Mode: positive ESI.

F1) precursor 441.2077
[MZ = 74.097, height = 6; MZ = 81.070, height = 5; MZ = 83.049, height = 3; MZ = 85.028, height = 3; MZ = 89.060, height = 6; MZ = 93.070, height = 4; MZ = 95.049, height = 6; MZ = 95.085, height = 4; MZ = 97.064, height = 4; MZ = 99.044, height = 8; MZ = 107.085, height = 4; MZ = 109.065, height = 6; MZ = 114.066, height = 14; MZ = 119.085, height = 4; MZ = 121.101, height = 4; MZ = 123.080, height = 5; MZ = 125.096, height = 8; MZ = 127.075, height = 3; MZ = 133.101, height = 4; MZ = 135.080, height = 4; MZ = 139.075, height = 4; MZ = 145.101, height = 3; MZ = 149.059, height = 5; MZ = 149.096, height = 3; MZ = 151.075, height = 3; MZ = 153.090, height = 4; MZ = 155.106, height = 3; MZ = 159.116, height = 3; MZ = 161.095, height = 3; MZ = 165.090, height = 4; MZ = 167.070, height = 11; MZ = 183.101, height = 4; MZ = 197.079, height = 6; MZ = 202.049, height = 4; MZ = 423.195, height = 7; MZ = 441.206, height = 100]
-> Ion formula C24H34NaO4S+; adduct and structure open. Another ion of the same compound would help confirm this. Estimated probability 0.94. RT = 158 s.
Fragment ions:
441.206 = C24H34NaO4S+ (precursor)
423.195 = C24H32NaO3S+ loss of H2O
197.079 = C8H14NaO4+
183.101 = C10H15O3+
167.070 = C9H11O3+
159.116 = C12H15+
155.106 = C9H15O2+
153.090 = C9H13O2+
151.075 = C9H11O2+
149.096 = C10H13O+
149.059 = C9H9O2+
145.101 = C11H13+
139.075 = C8H11O2+
135.080 = C9H11O+
133.101 = C10H13+
127.075 = C7H11O2+
125.096 = C8H13O+
123.080 = C8H11O+
121.101 = C9H13+
119.085 = C9H11+
109.065 = C7H9O+
107.085 = C8H11+
99.044 = C5H7O2+
97.064 = C6H9O+
95.085 = C7H11+
95.049 = C6H7O+
93.070 = C7H9+
85.028 = C4H5O2+
83.049 = C5H7O+
81.070 = C6H9+

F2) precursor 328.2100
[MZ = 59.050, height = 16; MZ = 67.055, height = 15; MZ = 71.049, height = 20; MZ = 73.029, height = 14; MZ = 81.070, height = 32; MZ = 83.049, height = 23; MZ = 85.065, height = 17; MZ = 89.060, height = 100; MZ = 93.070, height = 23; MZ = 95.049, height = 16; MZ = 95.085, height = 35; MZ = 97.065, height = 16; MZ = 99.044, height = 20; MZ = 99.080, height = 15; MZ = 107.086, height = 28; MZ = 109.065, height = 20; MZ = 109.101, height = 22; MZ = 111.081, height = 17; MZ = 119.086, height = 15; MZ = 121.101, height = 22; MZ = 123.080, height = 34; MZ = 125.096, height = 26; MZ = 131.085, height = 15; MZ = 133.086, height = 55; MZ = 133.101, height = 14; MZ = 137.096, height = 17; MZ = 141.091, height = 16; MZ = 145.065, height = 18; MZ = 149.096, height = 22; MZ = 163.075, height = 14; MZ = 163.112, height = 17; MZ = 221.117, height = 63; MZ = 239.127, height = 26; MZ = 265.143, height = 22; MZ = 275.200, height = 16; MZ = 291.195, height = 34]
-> Best ion formula, uncertain: C17H30NO5+. A better scan would help confirm this. Estimated probability 0.77. RT = 158 s.
Fragment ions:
265.143 = C15H21O4+ loss of C2H9NO
239.127 = C13H19O4+ loss of C4H11NO
163.112 = C11H15O+
163.075 = C10H11O2+
149.096 = C10H13O+
145.065 = C10H9O+
141.091 = C8H13O2+
137.096 = C9H13O+
133.101 = C10H13+
131.085 = C10H11+
125.096 = C8H13O+
123.080 = C8H11O+
121.101 = C9H13+
119.086 = C9H11+
111.081 = C7H11O+
109.101 = C8H13+
109.065 = C7H9O+
107.086 = C8H11+
99.080 = C6H11O+
99.044 = C5H7O2+
97.065 = C6H9O+
95.085 = C7H11+
95.049 = C6H7O+
93.070 = C7H9+
85.065 = C5H9O+
83.049 = C5H7O+
81.070 = C6H9+
73.029 = C3H5O2+
71.049 = C4H7O+
67.055 = C5H7+
59.050 = C3H7O+

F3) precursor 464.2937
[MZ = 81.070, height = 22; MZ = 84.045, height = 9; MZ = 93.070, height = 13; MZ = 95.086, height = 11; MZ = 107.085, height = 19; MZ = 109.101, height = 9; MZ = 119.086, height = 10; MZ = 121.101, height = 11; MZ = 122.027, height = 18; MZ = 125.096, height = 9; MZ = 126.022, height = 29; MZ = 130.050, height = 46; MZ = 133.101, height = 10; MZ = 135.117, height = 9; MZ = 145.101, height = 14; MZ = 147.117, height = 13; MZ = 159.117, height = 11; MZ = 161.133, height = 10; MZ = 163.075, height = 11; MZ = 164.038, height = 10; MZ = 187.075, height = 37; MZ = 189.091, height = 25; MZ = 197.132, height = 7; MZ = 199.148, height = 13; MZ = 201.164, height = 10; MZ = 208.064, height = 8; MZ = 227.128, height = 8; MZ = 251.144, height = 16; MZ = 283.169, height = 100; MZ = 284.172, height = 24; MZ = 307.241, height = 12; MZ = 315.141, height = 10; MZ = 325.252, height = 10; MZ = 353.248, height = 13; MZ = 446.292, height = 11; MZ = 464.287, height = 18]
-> Tentative formulas, best first: C25H42N3O3S+ (score 0.11, explains 91%). Small ions: 161.133 C12H17+, 159.117 C12H15+, 147.117 C11H15+, 145.101 C11H13+, 135.117 C10H15+, 133.101 C10H13+, 130.050 C5H8NO3+, 121.101 C9H13+, 119.086 C9H11+, 109.101 C8H13+, 107.085 C8H11+, 95.086 C7H11+, 93.070 C7H9+, 84.045 C4H6NO+, 81.070 C6H9+. RT = 158 s

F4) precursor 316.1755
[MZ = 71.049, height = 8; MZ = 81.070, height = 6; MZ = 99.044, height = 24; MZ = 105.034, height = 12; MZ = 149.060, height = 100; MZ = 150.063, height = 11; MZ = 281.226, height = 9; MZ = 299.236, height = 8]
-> [M+NH4]+ of C15H22O6, probably 2-[2-[2-(2-hydroxyethoxy)ethoxy]ethoxy]ethyl benzoate, O=C(OCCOCCOCCOCCO)c1ccccc1. Estimated probability 0.72. RT = 159 s.
Fragment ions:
149.060 = C9H9O2+ (*CCOC(=O)c1ccccc1)
105.034 = C7H5O+ benzoyl
99.044 = C5H7O2+
81.070 = C6H9+
71.049 = C4H7O+
Possible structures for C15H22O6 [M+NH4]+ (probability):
2-[2-[2-(2-hydroxyethoxy)ethoxy]ethoxy]ethyl benzoate, O=C(OCCOCCOCCOCCO)c1ccccc1 0.72
something else 0.28

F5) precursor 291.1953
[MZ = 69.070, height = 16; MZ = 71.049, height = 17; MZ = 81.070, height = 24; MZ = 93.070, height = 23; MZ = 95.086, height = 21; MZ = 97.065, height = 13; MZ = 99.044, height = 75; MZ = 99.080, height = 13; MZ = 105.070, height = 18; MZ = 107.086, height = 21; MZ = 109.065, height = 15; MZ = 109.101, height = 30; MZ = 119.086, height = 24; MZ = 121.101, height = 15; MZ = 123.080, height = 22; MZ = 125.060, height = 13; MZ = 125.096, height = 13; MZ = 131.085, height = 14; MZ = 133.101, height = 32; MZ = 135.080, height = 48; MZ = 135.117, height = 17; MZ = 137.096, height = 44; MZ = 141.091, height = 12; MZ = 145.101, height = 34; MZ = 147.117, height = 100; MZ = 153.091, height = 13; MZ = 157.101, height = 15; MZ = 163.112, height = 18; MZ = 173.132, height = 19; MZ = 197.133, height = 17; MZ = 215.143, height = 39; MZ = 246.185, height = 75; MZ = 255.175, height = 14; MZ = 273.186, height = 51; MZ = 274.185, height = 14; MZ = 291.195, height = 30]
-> Ion C18H27O3+, likely [M+H]+ of C18H26O3; structure open. Estimated probability 0.80. RT = 159 s.
Fragment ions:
291.195 = C18H27O3+ (precursor)
273.186 = C18H25O2+ loss of H2O
255.175 = C18H23O+ loss of 2 H2O
215.143 = C15H19O+ loss of C3H8O2
197.133 = C15H17+ loss of C3H10O3
173.132 = C13H17+
163.112 = C11H15O+
157.101 = C12H13+
153.091 = C9H13O2+
147.117 = C11H15+
145.101 = C11H13+
141.091 = C8H13O2+
137.096 = C9H13O+
135.117 = C10H15+
135.080 = C9H11O+
133.101 = C10H13+
131.085 = C10H11+
125.096 = C8H13O+
125.060 = C7H9O2+
123.080 = C8H11O+
121.101 = C9H13+
119.086 = C9H11+
109.101 = C8H13+
109.065 = C7H9O+
107.086 = C8H11+
105.070 = C8H9+
99.080 = C6H11O+
99.044 = C5H7O2+
97.065 = C6H9O+
95.086 = C7H11+
93.070 = C7H9+
81.070 = C6H9+
71.049 = C4H7O+
69.070 = C5H9+

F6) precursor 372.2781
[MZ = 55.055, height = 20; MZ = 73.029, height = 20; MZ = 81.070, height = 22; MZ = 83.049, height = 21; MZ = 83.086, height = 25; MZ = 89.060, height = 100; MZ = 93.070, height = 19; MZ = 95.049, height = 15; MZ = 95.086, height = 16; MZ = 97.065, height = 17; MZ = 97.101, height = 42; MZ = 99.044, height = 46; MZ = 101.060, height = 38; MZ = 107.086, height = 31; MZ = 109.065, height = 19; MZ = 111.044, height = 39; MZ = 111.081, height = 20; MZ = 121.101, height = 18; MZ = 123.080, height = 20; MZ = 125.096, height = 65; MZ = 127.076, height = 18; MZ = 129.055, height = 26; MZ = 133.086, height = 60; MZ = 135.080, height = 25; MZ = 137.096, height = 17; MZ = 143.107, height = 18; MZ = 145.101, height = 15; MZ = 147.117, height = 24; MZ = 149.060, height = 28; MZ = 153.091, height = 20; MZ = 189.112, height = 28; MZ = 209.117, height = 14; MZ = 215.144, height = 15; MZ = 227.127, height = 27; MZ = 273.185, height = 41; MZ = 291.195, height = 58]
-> Small ions: 147.117 C11H15+, 145.101 C11H13+, 121.101 C9H13+, 111.081 C7H11O+, 107.086 C8H11+, 97.101 C7H13+, 95.086 C7H11+, 93.070 C7H9+, 89.060 C4H9O2+, 83.086 C6H11+, 81.070 C6H9+, 73.029 C3H5O2+, 55.055 C4H7+. Often a marker: 89.060 (polyethylene glycol unit); isomers are possible. RT = 159 s

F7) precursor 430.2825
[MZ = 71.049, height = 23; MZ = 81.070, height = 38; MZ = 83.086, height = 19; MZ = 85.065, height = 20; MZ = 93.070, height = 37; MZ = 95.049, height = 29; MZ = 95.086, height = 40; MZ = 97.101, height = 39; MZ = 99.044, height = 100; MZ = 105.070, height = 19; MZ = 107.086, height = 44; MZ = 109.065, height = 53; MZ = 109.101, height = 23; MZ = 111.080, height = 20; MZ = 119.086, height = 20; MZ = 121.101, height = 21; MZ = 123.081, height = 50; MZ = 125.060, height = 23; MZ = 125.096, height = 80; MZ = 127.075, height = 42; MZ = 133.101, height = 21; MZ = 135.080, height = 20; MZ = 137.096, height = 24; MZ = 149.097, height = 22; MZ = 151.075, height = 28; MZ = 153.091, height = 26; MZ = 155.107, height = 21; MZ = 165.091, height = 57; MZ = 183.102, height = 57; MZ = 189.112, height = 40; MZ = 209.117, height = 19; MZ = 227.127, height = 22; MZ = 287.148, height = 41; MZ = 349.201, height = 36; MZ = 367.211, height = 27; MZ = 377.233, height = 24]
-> Ion C22H40NO7+, likely [M+NH4]+ of C22H36O7; structure open. Estimated probability 0.89. RT = 161 s.
Fragment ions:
377.233 = C22H33O5+ loss of 2 H2O + NH3
367.211 = C20H31O6+ loss of C2H9NO
349.201 = C20H29O5+ loss of C2H11NO2
287.148 = C14H23O6+
227.127 = C12H19O4+
209.117 = C12H17O3+
189.112 = C9H17O4+
183.102 = C10H15O3+
165.091 = C10H13O2+
155.107 = C9H15O2+
153.091 = C9H13O2+
151.075 = C9H11O2+
149.097 = C10H13O+
137.096 = C9H13O+
135.080 = C9H11O+
133.101 = C10H13+
127.075 = C7H11O2+
125.096 = C8H13O+
125.060 = C7H9O2+
123.081 = C8H11O+
121.101 = C9H13+
119.086 = C9H11+
111.080 = C7H11O+
109.101 = C8H13+
109.065 = C7H9O+
107.086 = C8H11+
105.070 = C8H9+
99.044 = C5H7O2+
97.101 = C7H13+
95.086 = C7H11+
95.049 = C6H7O+
93.070 = C7H9+
85.065 = C5H9O+
83.086 = C6H11+
81.070 = C6H9+
71.049 = C4H7O+

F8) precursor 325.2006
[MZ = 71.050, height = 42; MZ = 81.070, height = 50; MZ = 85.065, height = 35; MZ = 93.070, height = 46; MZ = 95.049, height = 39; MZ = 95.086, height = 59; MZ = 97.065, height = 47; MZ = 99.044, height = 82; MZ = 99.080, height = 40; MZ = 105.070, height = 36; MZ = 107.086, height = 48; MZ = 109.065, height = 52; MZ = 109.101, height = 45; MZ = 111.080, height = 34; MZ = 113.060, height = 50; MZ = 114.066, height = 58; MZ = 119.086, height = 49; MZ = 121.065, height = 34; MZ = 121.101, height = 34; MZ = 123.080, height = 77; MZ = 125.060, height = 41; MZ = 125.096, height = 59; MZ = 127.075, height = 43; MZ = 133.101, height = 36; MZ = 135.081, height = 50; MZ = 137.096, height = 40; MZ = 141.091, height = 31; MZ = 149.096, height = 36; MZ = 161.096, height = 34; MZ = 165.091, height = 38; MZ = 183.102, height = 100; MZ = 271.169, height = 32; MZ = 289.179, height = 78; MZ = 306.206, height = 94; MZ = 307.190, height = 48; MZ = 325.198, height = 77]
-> Ion formula C18H29O5+; adduct and structure open. A better scan would help confirm this. Estimated probability 0.91. RT = 161 s.
Fragment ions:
325.198 = C18H29O5+ (precursor)
307.190 = C18H27O4+ loss of H2O
289.179 = C18H25O3+ loss of 2 H2O
271.169 = C18H23O2+ loss of 3 H2O
183.102 = C10H15O3+
165.091 = C10H13O2+
161.096 = C11H13O+
149.096 = C10H13O+
141.091 = C8H13O2+
137.096 = C9H13O+
135.081 = C9H11O+
133.101 = C10H13+
127.075 = C7H11O2+
125.096 = C8H13O+
125.060 = C7H9O2+
123.080 = C8H11O+
121.101 = C9H13+
121.065 = C8H9O+
119.086 = C9H11+
113.060 = C6H9O2+
111.080 = C7H11O+
109.101 = C8H13+
109.065 = C7H9O+
107.086 = C8H11+
105.070 = C8H9+
99.080 = C6H11O+
99.044 = C5H7O2+
97.065 = C6H9O+
95.086 = C7H11+
95.049 = C6H7O+
93.070 = C7H9+
85.065 = C5H9O+
81.070 = C6H9+
71.050 = C4H7O+

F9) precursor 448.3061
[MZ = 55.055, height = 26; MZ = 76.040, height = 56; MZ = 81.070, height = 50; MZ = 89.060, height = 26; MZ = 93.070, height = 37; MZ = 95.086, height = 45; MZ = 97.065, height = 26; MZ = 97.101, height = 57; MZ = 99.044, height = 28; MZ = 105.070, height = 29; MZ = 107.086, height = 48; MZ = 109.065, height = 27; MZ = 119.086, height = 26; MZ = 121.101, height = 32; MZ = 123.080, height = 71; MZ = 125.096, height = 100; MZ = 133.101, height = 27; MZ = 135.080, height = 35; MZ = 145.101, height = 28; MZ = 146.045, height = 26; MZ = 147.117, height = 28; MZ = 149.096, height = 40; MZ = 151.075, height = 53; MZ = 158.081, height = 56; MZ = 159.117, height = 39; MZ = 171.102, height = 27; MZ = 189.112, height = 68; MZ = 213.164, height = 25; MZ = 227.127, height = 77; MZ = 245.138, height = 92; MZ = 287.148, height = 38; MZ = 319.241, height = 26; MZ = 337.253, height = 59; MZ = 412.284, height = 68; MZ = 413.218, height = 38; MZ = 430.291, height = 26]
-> Ion formula C26H42NO5+; adduct and structure open. Likely class: Steroids and steroid derivatives. A better scan would help confirm this. Estimated probability 0.95. RT = 161 s.
Fragment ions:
412.284 = C26H38NO3+ loss of 2 H2O
337.253 = C24H33O+
319.241 = C24H31+
245.138 = C12H21O5+
227.127 = C12H19O4+
213.164 = C16H21+
189.112 = C9H17O4+
171.102 = C9H15O3+
159.117 = C12H15+
158.081 = C7H12NO3+
151.075 = C9H11O2+
149.096 = C10H13O+
147.117 = C11H15+
146.045 = C5H8NO4+
145.101 = C11H13+
135.080 = C9H11O+
133.101 = C10H13+
125.096 = C8H13O+
123.080 = C8H11O+
121.101 = C9H13+
119.086 = C9H11+
109.065 = C7H9O+
107.086 = C8H11+
105.070 = C8H9+
99.044 = C5H7O2+
97.101 = C7H13+
97.065 = C6H9O+
95.086 = C7H11+
93.070 = C7H9+
81.070 = C6H9+
76.040 = C2H6NO2+
55.055 = C4H7+

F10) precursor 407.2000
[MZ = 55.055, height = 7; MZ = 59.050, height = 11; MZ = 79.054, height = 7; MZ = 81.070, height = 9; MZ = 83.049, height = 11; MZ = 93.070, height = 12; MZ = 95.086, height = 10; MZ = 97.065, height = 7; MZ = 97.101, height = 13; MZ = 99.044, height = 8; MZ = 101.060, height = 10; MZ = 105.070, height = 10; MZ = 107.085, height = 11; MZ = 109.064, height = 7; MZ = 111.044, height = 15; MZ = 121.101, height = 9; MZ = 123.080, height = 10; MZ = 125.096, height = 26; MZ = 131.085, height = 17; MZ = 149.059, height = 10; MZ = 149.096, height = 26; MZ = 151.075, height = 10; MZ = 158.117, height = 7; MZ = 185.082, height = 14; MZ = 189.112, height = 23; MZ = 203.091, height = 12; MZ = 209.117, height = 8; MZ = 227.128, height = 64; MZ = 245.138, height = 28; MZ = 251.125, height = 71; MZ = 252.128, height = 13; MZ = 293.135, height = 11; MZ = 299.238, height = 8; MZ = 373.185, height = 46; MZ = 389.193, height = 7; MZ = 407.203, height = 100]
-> Small ions: 131.085 C10H11+, 121.101 C9H13+, 107.085 C8H11+, 105.070 C8H9+, 97.101 C7H13+, 95.086 C7H11+, 93.070 C7H9+, 81.070 C6H9+, 79.054 C6H7+, 59.050 C3H7O+, 55.055 C4H7+. RT = 162 s

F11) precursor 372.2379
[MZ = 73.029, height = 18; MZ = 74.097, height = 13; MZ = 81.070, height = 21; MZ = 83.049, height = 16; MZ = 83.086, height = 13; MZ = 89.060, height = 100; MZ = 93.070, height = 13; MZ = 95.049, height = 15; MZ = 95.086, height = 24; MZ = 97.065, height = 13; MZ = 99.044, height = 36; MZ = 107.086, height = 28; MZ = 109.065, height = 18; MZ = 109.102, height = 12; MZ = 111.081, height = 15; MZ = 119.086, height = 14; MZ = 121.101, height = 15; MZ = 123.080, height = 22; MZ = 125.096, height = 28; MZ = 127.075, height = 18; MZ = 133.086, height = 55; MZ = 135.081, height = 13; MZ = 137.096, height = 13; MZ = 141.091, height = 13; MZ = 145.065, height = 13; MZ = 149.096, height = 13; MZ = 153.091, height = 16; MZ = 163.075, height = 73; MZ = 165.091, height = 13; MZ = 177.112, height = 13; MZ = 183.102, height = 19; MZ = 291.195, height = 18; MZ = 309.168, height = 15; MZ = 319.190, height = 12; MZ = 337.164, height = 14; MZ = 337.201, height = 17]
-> Best ion formula, uncertain: C19H34NO6+. Estimated probability 0.85. RT = 162 s.
Fragment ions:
337.201 = C19H29O5+ loss of H2O + NH3
319.190 = C19H27O4+ loss of 2 H2O + NH3
309.168 = C17H25O5+ loss of C2H9NO
291.195 = C18H27O3+ loss of CH7NO3
183.102 = C10H15O3+
177.112 = C8H17O4+
165.091 = C10H13O2+
163.075 = C10H11O2+
153.091 = C9H13O2+
149.096 = C10H13O+
145.065 = C10H9O+
141.091 = C8H13O2+
137.096 = C9H13O+
135.081 = C9H11O+
133.086 = C6H13O3+
127.075 = C7H11O2+
125.096 = C8H13O+
123.080 = C8H11O+
121.101 = C9H13+
119.086 = C9H11+
111.081 = C7H11O+
109.102 = C8H13+
109.065 = C7H9O+
107.086 = C8H11+
99.044 = C5H7O2+
97.065 = C6H9O+
95.086 = C7H11+
95.049 = C6H7O+
93.070 = C7H9+
89.060 = C4H9O2+
83.086 = C6H11+
83.049 = C5H7O+
81.070 = C6H9+
74.097 = C4H12N+
73.029 = C3H5O2+

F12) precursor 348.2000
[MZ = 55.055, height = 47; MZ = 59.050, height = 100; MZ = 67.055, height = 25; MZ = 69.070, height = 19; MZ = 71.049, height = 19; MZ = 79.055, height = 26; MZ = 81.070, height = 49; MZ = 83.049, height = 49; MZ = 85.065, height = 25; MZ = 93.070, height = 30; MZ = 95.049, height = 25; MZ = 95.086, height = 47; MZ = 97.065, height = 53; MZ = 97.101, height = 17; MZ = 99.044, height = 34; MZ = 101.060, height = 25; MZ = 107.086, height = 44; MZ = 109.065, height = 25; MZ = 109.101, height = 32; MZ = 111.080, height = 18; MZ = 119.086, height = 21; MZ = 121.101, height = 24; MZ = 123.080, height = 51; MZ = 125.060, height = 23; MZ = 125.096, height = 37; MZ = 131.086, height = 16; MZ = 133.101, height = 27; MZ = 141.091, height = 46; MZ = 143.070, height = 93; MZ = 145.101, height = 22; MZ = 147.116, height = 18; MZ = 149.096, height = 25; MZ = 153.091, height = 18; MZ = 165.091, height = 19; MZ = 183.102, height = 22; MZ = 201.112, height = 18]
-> Best ion formula, uncertain: C16H30NO7+. Estimated probability 0.59. RT = 163 s.
Fragment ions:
201.112 = C10H17O4+
183.102 = C10H15O3+
165.091 = C10H13O2+
153.091 = C9H13O2+
149.096 = C10H13O+
147.116 = C11H15+
145.101 = C11H13+
143.070 = C7H11O3+
141.091 = C8H13O2+
133.101 = C10H13+
131.086 = C10H11+
125.096 = C8H13O+
125.060 = C7H9O2+
123.080 = C8H11O+
121.101 = C9H13+
119.086 = C9H11+
111.080 = C7H11O+
109.101 = C8H13+
109.065 = C7H9O+
107.086 = C8H11+
101.060 = C5H9O2+
99.044 = C5H7O2+
97.101 = C7H13+
97.065 = C6H9O+
95.086 = C7H11+
95.049 = C6H7O+
93.070 = C7H9+
85.065 = C5H9O+
83.049 = C5H7O+
81.070 = C6H9+
79.055 = C6H7+
71.049 = C4H7O+
69.070 = C5H9+
67.055 = C5H7+
59.050 = C3H7O+
55.055 = C4H7+

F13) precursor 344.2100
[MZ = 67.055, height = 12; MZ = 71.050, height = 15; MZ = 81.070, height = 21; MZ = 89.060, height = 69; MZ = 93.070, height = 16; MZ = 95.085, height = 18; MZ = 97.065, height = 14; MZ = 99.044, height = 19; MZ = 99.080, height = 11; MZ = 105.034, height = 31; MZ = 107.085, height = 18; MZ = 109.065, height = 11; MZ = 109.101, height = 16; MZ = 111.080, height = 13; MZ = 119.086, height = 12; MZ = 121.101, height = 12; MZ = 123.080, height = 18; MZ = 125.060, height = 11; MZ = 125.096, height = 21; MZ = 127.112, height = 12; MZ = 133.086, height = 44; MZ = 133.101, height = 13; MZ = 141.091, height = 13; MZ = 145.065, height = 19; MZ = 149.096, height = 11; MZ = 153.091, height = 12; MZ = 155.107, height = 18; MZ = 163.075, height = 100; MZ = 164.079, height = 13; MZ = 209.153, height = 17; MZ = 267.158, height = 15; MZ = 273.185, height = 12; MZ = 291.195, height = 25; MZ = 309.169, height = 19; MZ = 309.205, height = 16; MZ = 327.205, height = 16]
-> Small ions: 133.101 C10H13+, 121.101 C9H13+, 119.086 C9H11+, 109.101 C8H13+, 107.085 C8H11+, 95.085 C7H11+, 93.070 C7H9+, 89.060 C4H9O2+, 81.070 C6H9+, 71.050 C4H7O+, 67.055 C5H7+. Often a marker: 89.060 (polyethylene glycol unit); isomers are possible. RT = 163 s

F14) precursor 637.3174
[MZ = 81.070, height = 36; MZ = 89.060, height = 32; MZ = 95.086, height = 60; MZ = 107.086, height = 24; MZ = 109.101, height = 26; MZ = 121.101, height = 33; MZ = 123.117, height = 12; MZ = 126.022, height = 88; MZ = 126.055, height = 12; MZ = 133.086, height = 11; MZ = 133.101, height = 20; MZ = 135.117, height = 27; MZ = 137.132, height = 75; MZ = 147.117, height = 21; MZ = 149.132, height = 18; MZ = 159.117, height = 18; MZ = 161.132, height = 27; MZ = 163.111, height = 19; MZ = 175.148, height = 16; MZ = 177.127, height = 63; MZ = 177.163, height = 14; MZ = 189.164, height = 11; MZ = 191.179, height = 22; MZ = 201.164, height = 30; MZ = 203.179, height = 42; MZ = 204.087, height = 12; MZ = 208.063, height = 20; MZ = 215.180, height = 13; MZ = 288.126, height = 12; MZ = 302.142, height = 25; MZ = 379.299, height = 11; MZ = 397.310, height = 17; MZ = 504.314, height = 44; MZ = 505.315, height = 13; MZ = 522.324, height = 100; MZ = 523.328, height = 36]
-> Best ion formula, uncertain: C29H53N2O9S2+. Estimated probability 0.54. RT = 164 s.
Fragment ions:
504.314 = C25H46NO9+
397.310 = C27H41O2+
302.142 = C14H24NO4S+
288.126 = C13H22NO4S+
215.180 = C16H23+
203.179 = C15H23+
201.164 = C15H21+
191.179 = C14H23+
189.164 = C14H21+
177.163 = C13H21+
177.127 = C12H17O+
175.148 = C13H19+
163.111 = C11H15O+
161.132 = C12H17+
159.117 = C12H15+
149.132 = C11H17+
147.117 = C11H15+
137.132 = C10H17+
135.117 = C10H15+
133.101 = C10H13+
133.086 = C6H13O3+
126.055 = C6H8NO2+
126.022 = C2H8NO3S+
123.117 = C9H15+
121.101 = C9H13+
109.101 = C8H13+
107.086 = C8H11+
95.086 = C7H11+
89.060 = C4H9O2+
81.070 = C6H9+

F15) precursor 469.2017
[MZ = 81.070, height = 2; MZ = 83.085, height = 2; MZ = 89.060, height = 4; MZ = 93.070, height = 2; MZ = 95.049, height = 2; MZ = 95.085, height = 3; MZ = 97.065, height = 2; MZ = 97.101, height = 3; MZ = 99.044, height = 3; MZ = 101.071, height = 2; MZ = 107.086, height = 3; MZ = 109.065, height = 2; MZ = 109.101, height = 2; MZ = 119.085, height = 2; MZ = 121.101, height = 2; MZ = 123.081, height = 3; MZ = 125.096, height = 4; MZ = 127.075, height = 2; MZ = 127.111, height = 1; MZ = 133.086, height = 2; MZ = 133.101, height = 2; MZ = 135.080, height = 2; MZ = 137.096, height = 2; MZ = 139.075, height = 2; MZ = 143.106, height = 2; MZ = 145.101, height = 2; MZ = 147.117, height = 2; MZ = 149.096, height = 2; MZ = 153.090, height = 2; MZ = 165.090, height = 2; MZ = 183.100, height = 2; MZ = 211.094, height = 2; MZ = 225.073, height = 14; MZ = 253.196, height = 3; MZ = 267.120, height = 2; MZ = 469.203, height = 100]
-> Best ion formula, uncertain: C21H34NaO10+. A better scan would help confirm this. Estimated probability 0.57. RT = 164 s.
Fragment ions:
469.203 = C21H34NaO10+ (precursor)
267.120 = C12H20NaO5+
253.196 = C19H25+
225.073 = C9H14NaO5+
211.094 = C9H16NaO4+
183.100 = C10H15O3+
165.090 = C10H13O2+
153.090 = C9H13O2+
149.096 = C10H13O+
147.117 = C11H15+
145.101 = C11H13+
143.106 = C8H15O2+
139.075 = C8H11O2+
137.096 = C9H13O+
135.080 = C9H11O+
133.101 = C10H13+
133.086 = C6H13O3+
127.111 = C8H15O+
127.075 = C7H11O2+
125.096 = C8H13O+
123.081 = C8H11O+
121.101 = C9H13+
119.085 = C9H11+
109.101 = C8H13+
109.065 = C7H9O+
107.086 = C8H11+
99.044 = C5H7O2+
97.101 = C7H13+
97.065 = C6H9O+
95.085 = C7H11+
95.049 = C6H7O+
93.070 = C7H9+
89.060 = C4H9O2+
83.085 = C6H11+
81.070 = C6H9+

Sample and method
Source: Homo sapiens
Instrument: Q Exactive
Study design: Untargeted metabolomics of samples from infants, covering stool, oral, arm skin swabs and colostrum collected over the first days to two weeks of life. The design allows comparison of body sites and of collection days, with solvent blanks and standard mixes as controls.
Run details: extract: ethanol-water (9:1); method: C18 reverse phase, positive ESI, Q Exactive; material: feces; time: day 2
Accession: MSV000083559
